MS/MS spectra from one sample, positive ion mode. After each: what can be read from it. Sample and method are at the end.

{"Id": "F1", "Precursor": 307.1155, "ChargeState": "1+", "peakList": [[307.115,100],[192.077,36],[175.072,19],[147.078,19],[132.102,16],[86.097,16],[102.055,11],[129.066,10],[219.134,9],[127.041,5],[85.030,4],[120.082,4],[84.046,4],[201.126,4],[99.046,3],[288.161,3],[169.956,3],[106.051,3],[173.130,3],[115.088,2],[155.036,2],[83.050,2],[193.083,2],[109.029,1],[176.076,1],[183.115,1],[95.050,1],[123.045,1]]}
Small ions: 132.102 C6H14NO2+, 129.066 C5H9N2O2+, 102.055 C4H8NO2+, 86.097 C5H12N+. Commonly read as 86.097 (leucine or isoleucine immonium), though other structures fit. Retention 0.6 min.

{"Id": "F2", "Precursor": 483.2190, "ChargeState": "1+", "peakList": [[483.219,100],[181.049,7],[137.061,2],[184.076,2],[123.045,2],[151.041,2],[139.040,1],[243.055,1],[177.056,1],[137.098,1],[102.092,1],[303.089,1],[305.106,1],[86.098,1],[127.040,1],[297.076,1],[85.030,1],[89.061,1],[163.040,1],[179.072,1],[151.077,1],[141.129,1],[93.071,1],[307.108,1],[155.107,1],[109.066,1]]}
Small ions: 155.107 C9H15O2+, 102.092 C5H12NO+, 93.071 C7H9+. Retention 2.1 min.

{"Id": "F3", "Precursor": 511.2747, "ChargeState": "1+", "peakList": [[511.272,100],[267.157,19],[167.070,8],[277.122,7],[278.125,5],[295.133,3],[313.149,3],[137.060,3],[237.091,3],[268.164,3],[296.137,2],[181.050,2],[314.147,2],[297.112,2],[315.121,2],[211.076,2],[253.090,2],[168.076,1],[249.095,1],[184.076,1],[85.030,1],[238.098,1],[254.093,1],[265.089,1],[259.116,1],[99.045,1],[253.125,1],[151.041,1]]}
Ion C21H44NaO12+, likely [M+Na]+ of C21H44O12; structure open. This ion alone may not settle the call. Retention 2.3 min.
Peak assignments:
137.060 = C8H9O2+
167.070 = C9H11O3+
181.050 = C9H9O4+
211.076 = C14H11O2+
237.091 = C16H13O2+
249.095 = C8H18NaO7+
259.116 = C10H20NaO6+
265.089 = C8H18NaO8+
313.149 = C12H25O9+
511.272 = C21H44NaO12+ (precursor)

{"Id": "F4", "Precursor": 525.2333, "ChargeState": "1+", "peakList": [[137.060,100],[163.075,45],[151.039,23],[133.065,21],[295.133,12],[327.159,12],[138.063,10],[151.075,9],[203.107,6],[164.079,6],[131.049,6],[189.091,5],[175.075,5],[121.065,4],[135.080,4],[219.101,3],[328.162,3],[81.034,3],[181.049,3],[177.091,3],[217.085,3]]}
Tentatively Secoisolariciresinol monoglucoside, COc1cc(CC(CO)C(COC2OC(CO)C(O)C(O)C2O)Cc2ccc(O)c(OC)c2)ccc1O or a related isomer (C26H36O11, [M+H]+). Retention 2.7 min.
Candidates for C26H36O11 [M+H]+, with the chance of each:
Secoisolariciresinol monoglucoside, COc1cc(CC(CO)C(COC2OC(CO)C(O)C(O)C2O)Cc2ccc(O)c(OC)c2)ccc1O, p=0.27
none of these, p=0.73
Peak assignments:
131.049 = C9H7O+
133.065 = C9H9O+
137.060 = C8H9O2+
151.039 = C8H7O3+
151.075 = C9H11O2+
163.075 = C10H11O2+
175.075 = C11H11O2+
189.091 = C12H13O2+
203.107 = C13H15O2+
327.159 = C20H23O4+

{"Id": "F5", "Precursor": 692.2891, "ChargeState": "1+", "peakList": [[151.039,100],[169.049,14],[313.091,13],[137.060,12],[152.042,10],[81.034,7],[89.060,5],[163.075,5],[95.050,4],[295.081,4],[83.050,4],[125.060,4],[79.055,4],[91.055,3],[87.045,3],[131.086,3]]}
Tentatively COc1cc(CC(CO)C(CO)Cc2ccc(OC3OC(COC(=O)c4ccc(O)c(OC)c4)C(O)C(O)C3O)c(OC)c2)ccc1O or a related isomer (C34H42O14, [M+NH4]+). Retention 3.2 min.
Candidates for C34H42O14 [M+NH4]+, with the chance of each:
COc1cc(CC(CO)C(CO)Cc2ccc(OC3OC(COC(=O)c4ccc(O)c(OC)c4)C(O)C(O)C3O)c(OC)c2)ccc1O, p=0.34
none of these, p=0.66
Peak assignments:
81.034 = C5H5O+
83.050 = C5H7O+
89.060 = C4H9O2+
95.050 = C6H7O+
125.060 = C7H9O2+
137.060 = C8H9O2+
151.039 = C8H7O3+
163.075 = C10H11O2+
169.049 = C8H9O4+
295.081 = C14H15O7+
313.091 = C14H17O8+

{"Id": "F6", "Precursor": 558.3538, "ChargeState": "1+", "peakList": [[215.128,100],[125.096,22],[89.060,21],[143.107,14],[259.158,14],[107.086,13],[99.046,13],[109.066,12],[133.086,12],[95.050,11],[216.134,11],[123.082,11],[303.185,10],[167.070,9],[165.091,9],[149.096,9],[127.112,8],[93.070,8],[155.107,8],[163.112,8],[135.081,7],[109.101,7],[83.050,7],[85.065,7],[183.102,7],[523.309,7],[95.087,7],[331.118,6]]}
Small ions: 155.107 C9H15O2+, 149.096 C10H13O+, 143.107 C8H15O2+, 135.081 C9H11O+, 133.086 C6H13O3+, 127.112 C8H15O+, 109.101 C8H13+, 107.086 C8H11+, 95.050 C6H7O+, 93.070 C7H9+, 89.060 C4H9O2+, 85.065 C5H9O+, 83.050 C5H7O+. Commonly read as 89.060 (polyethylene glycol unit), though other structures fit. Retention 3.5 min.

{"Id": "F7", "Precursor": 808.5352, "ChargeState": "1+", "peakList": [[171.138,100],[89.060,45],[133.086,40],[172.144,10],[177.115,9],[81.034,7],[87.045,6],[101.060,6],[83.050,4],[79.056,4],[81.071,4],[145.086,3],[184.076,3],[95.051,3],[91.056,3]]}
Small ions: 133.086 C6H13O3+, 101.060 C5H9O2+, 89.060 C4H9O2+, 87.045 C4H7O2+, 81.034 C5H5O+. Commonly read as 133.086 (polyethylene glycol unit), 89.060 (polyethylene glycol unit), though other structures fit. Retention 4.4 min.

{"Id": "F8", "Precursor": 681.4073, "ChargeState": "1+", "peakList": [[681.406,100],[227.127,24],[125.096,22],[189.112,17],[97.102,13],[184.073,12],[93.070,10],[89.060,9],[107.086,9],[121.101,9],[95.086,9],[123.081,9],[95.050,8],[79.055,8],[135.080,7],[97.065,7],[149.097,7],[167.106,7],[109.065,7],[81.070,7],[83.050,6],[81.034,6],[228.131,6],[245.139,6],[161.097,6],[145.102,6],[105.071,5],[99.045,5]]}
Small ions: 149.097 C10H13O+, 145.102 C11H13+, 135.080 C9H11O+, 121.101 C9H13+, 109.065 C7H9O+, 107.086 C8H11+, 105.071 C8H9+, 99.045 C5H7O2+, 97.102 C7H13+, 97.065 C6H9O+, 95.086 C7H11+, 95.050 C6H7O+, 93.070 C7H9+, 89.060 C4H9O2+, 83.050 C5H7O+, 81.070 C6H9+, 81.034 C5H5O+, 79.055 C6H7+. Commonly read as 89.060 (polyethylene glycol unit), though other structures fit. Candidate ion formulas, none certain: C33H61O14+, score 0.25. Retention 4.5 min.

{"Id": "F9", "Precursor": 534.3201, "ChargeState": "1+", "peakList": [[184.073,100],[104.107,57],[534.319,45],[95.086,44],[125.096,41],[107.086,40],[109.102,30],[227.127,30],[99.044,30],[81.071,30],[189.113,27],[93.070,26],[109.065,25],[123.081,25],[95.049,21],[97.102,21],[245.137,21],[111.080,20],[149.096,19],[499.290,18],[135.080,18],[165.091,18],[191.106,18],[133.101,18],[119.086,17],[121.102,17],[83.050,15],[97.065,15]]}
Best ion formula, uncertain: C26H49NO8P+. Retention 4.6 min.
Peak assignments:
81.071 = C6H9+
83.050 = C5H7O+
93.070 = C7H9+
95.049 = C6H7O+
95.086 = C7H11+
97.065 = C6H9O+
97.102 = C7H13+
99.044 = C5H7O2+
104.107 = C5H14NO+
107.086 = C8H11+
109.065 = C7H9O+
109.102 = C8H13+
111.080 = C7H11O+
119.086 = C9H11+
121.102 = C9H13+
133.101 = C10H13+
135.080 = C9H11O+
149.096 = C10H13O+
165.091 = C10H13O2+
184.073 = C5H15NO4P+
227.127 = C12H19O4+
534.319 = C26H49NO8P+ (precursor)

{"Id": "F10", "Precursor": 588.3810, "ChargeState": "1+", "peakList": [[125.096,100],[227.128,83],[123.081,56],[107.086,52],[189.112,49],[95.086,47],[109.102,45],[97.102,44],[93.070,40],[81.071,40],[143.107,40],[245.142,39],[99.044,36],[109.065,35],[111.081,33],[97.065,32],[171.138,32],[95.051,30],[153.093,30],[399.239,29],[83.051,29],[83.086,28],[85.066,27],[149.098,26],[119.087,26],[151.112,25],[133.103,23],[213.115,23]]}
Small ions: 151.112 C10H15O+, 143.107 C8H15O2+, 111.081 C7H11O+, 109.102 C8H13+, 109.065 C7H9O+, 107.086 C8H11+, 99.044 C5H7O2+, 97.102 C7H13+, 97.065 C6H9O+, 95.086 C7H11+, 93.070 C7H9+, 83.086 C6H11+, 81.071 C6H9+. Retention 4.6 min.

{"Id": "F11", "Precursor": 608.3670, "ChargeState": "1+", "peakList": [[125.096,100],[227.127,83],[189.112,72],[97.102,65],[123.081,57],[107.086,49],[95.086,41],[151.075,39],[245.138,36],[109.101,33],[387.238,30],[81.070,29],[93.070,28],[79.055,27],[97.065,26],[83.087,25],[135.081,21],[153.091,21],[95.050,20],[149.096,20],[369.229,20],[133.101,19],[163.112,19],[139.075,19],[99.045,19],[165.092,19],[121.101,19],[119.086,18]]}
Ion C29H54NO12+, likely [M+NH4]+ of C29H50O12; structure open. This scan alone may not settle the call. Retention 4.7 min.
Peak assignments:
79.055 = C6H7+
81.070 = C6H9+
93.070 = C7H9+
95.050 = C6H7O+
95.086 = C7H11+
97.065 = C6H9O+
97.102 = C7H13+
99.045 = C5H7O2+
107.086 = C8H11+
109.101 = C8H13+
119.086 = C9H11+
121.101 = C9H13+
133.101 = C10H13+
135.081 = C9H11O+
139.075 = C8H11O2+
149.096 = C10H13O+
151.075 = C9H11O2+
153.091 = C9H13O2+
163.112 = C11H15O+
165.092 = C10H13O2+
189.112 = C9H17O4+
227.127 = C12H19O4+
245.138 = C12H21O5+
387.238 = C20H35O7+

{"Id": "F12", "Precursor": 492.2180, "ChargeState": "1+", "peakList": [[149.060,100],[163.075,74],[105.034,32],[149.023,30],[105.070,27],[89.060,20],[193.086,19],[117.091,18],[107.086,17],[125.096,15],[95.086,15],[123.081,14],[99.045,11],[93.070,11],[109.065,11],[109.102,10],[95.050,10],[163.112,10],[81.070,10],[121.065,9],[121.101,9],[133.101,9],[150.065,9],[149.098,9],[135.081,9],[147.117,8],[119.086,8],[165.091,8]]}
Small ions: 147.117 C11H15+, 135.081 C9H11O+, 133.101 C10H13+, 121.101 C9H13+, 121.065 C8H9O+, 119.086 C9H11+, 117.091 C6H13O2+, 109.102 C8H13+, 109.065 C7H9O+, 107.086 C8H11+, 105.070 C8H9+, 99.045 C5H7O2+, 95.086 C7H11+, 95.050 C6H7O+, 93.070 C7H9+, 89.060 C4H9O2+, 81.070 C6H9+. Commonly read as 89.060 (polyethylene glycol unit), though other structures fit. Candidate ion formulas, none certain: C32H30NO4+, score 0.32. Retention 4.8 min.

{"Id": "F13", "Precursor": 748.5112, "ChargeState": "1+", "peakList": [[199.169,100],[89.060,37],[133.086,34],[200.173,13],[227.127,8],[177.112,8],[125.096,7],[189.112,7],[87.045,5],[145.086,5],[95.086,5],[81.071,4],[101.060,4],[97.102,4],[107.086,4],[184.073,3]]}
Small ions: 133.086 C6H13O3+, 89.060 C4H9O2+, 87.045 C4H7O2+. Commonly read as 133.086 (polyethylene glycol unit), 89.060 (polyethylene glycol unit), though other structures fit. Candidate ion formulas, none certain: C39H75NO10P+, score 0.48; C41H70N3O9+, score 0.15. Retention 4.9 min.

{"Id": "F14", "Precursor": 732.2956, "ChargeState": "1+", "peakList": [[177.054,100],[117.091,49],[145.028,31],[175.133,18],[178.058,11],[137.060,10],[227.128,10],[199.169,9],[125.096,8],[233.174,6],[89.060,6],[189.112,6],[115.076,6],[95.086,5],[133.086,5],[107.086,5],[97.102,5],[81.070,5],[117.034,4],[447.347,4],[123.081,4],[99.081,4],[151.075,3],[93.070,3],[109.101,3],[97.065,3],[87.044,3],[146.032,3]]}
Small ions: 117.091 C6H13O2+, 115.076 C6H11O2+, 89.060 C4H9O2+. Candidate ion formulas, none certain: C33H47N3NaO14+, score 0.10. Retention 5.0 min.

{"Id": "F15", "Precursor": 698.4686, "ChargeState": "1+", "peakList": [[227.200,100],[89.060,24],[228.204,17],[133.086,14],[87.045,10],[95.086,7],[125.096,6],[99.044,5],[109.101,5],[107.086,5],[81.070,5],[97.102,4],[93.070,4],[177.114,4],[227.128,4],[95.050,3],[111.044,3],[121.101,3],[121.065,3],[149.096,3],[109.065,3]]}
Ion C34H68NO13+, likely [M+NH4]+ of C34H64O13; structure open. Retention 5.4 min.
Candidates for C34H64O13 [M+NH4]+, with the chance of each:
CCCCCCCCCCCC(=O)OCCOCCOCCOCCOCCOCCOCCOCCOC(=O)CCCCC(=O)O, p=0.10
none of these, p=0.90
Peak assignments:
81.070 = C6H9+
87.045 = C4H7O2+
89.060 = C4H9O2+
93.070 = C7H9+
95.086 = C7H11+
97.102 = C7H13+
99.044 = C5H7O2+
107.086 = C8H11+
109.101 = C8H13+
133.086 = C6H13O3+
227.200 = C14H27O2+

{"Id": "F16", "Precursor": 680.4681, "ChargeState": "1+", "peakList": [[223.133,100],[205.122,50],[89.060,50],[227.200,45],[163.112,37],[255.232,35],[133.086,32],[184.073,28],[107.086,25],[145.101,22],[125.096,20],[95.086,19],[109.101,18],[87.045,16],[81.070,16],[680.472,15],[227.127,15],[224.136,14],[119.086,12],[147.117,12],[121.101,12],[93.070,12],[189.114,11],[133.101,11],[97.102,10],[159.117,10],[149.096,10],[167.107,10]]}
Small ions: 163.112 C11H15O+, 159.117 C12H15+, 147.117 C11H15+, 145.101 C11H13+, 133.101 C10H13+, 133.086 C6H13O3+, 121.101 C9H13+, 119.086 C9H11+, 109.101 C8H13+, 107.086 C8H11+, 97.102 C7H13+, 95.086 C7H11+, 93.070 C7H9+, 89.060 C4H9O2+, 87.045 C4H7O2+, 81.070 C6H9+. Commonly read as 133.086 (polyethylene glycol unit), 89.060 (polyethylene glycol unit), though other structures fit. Retention 5.4 min.

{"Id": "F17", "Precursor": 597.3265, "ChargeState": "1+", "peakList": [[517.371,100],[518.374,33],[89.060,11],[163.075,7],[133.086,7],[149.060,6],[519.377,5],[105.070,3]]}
Best ion formula, uncertain: C26H54NaO11S+. This ion alone may not settle the call. Retention 5.5 min.
Peak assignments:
89.060 = C4H9O2+
133.086 = C6H13O3+
149.060 = C9H9O2+
163.075 = C10H11O2+
517.371 = C26H54NaO8+ (loss of SO3)

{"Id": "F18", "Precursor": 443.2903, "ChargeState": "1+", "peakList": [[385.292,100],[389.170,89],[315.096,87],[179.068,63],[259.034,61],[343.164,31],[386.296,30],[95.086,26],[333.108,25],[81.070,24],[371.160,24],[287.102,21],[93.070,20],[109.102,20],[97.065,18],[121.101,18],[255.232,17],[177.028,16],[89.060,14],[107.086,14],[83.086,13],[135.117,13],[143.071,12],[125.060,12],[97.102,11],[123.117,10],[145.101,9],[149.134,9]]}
Small ions: 145.101 C11H13+, 143.071 C7H11O3+, 135.117 C10H15+, 125.060 C7H9O2+, 123.117 C9H15+, 121.101 C9H13+, 109.102 C8H13+, 107.086 C8H11+, 97.102 C7H13+, 97.065 C6H9O+, 95.086 C7H11+, 93.070 C7H9+, 89.060 C4H9O2+, 83.086 C6H11+, 81.070 C6H9+. Retention 5.5 min.

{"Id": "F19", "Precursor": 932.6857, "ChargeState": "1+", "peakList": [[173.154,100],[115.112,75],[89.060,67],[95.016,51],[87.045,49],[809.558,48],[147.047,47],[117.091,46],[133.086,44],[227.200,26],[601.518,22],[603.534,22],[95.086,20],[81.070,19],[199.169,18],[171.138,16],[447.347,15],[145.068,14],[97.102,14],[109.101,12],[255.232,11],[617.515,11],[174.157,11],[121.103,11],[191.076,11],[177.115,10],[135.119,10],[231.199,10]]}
Small ions: 171.138 C10H19O2+, 133.086 C6H13O3+, 117.091 C6H13O2+, 115.112 C7H15O+, 109.101 C8H13+, 97.102 C7H13+, 95.086 C7H11+, 89.060 C4H9O2+, 87.045 C4H7O2+, 81.070 C6H9+. Commonly read as 133.086 (polyethylene glycol unit), 89.060 (polyethylene glycol unit), though other structures fit. Retention 6.0 min.

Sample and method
Listed for the study as a whole: Homo sapiens, environmental samples
Mass spectrometer: Orbitrap (Q-Exactive)
Study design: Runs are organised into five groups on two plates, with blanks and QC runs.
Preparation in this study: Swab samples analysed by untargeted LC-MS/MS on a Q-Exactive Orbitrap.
Material: swab
